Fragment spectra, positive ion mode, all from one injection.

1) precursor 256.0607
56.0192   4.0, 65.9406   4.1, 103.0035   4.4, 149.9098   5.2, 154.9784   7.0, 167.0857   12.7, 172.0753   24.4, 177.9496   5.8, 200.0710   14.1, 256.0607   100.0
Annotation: Best ion formula, uncertain: C14H10NO4+. A better scan would help confirm this. RT 8.6 min.
Possible structures (probability): Nebicapone, O=C(Cc1ccccc1)c1cc(O)c(O)c([N+](=O)[O-])c1 as [M+H-H2O]+: 0.05; O=c1oc2ccccc2nc1C=C(O)c1ccco1 as [M+H]+: 0.05; not listed: 0.90
Fragment ions: 103.0035 = C3H3O4+; 172.0753 = C11H10NO+ loss of C3O3; 200.0710 = C12H10NO2+ loss of C2O2; 256.0607 = precursor

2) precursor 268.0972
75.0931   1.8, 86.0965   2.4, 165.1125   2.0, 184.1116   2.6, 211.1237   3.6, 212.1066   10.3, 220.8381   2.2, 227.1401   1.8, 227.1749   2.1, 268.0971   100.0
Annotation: Composition C16H14NO3+; not identified further. RT 9.1 min.

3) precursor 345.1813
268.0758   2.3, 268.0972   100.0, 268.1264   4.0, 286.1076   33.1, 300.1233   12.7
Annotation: Best ion formula, uncertain: C19H25N2O4+. RT 9.3 min.
Possible structures for C19H21NO4 [M+NH4]+ (probability): CCCOC(=O)c1cccc(N2C(=O)C3C4CCC(C4)C3C2=O)c1: 0.12; CC(C)OC(=O)c1cccc(N2C(=O)C3C4CCC(C4)C3C2=O)c1: 0.08; CC(C)OC(=O)c1cc2cc3c4c(c2oc1=O)CCCN4CCC3: 0.04; not listed: 0.76
Fragment ions: 268.0972 = C16H14NO3+ loss of C3H11NO; 286.1076 = C16H16NO4+ loss of C3H9N; 300.1233 = C17H18NO4+ loss of C2H7N

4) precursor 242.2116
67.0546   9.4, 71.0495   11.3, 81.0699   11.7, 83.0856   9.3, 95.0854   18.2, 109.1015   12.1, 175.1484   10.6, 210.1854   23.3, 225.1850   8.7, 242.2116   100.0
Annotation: Tentatively methyl (Z)-13-aminotridec-8-enoate, COC(=O)CCCCCCC=CCCCCN or a related isomer (C14H27NO2, [M+H]+). RT 9.8 min.
Possible structures for C14H27NO2 [M+H]+ (probability): methyl (Z)-13-aminotridec-8-enoate, COC(=O)CCCCCCC=CCCCCN: 0.52; not listed: 0.48
Fragment ions: 67.0546 = C5H7+; 71.0495 = C4H7O+; 81.0699 = C6H9+; 83.0856 = C6H11+; 95.0854 = C7H11+; 109.1015 = C8H13+; 175.1484 = C13H19+ loss of CH9NO2; 210.1854 = C13H24NO+ loss of CH4O; 225.1850 = C14H25O2+ loss of NH3; 242.2116 = precursor

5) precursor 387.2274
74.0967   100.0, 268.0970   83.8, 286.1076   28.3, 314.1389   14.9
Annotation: C22H31N2O4+; most likely C22H30N2O4 as [M+H]+. No structure assigned. RT 10.1 min.
Fragment ions: 74.0967 = C4H12N+; 286.1076 = C16H16NO4+; 314.1389 = C18H20NO4+ loss of C4H11N

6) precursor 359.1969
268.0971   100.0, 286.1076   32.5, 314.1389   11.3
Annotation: Best ion formula, uncertain: C20H27N2O4+. Much of the strong signal is not assigned to this ion. RT 10.1 min.

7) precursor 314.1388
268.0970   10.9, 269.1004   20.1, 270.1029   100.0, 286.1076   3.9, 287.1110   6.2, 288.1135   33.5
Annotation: Composition C18H20NO4+; not identified further. Much of the strong signal is not assigned to this ion. RT 10.1 min.

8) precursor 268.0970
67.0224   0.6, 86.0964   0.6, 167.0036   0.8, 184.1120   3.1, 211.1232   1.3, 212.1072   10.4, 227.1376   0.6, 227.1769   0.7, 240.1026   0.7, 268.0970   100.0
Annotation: Composition C16H14NO3+; not identified further. Class: Coumarins and derivatives. RT 10.2 min.
Possible structures (probability): Coumarin 343, O=C(O)c1cc2cc3c4c(c2oc1=O)CCCN4CCC3 as [M+H-H2O]+: 0.30; Cc1cc(=O)oc2c1c(=O)n1c3c(cccc23)CCC1 as [M+H]+: 0.04; not listed: 0.66
Fragment ions: 184.1120 = C13H14N+ loss of C3O3; 212.1072 = C14H14NO+ loss of C2O2; 240.1026 = C15H14NO2+ loss of CO; 268.0970 = precursor

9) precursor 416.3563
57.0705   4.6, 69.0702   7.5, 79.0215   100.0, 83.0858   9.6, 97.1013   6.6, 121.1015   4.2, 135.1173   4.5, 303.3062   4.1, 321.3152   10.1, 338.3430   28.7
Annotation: Candidate ion formulas, none certain: C24H50NO2S+ (score 0.12, explains 96%). RT 12.8 min.

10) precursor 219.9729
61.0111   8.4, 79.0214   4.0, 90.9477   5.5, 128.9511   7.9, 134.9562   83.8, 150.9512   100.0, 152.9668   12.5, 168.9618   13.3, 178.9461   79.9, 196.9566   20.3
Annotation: Reads as inorganic or metal-containing ion. RT 14.4 min.

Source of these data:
Acquired on: Q Exactive
Preparation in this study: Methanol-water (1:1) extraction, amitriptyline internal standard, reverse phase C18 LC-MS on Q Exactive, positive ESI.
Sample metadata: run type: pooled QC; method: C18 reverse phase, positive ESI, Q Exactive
Dataset: Bacteroides thetaiotaomicron
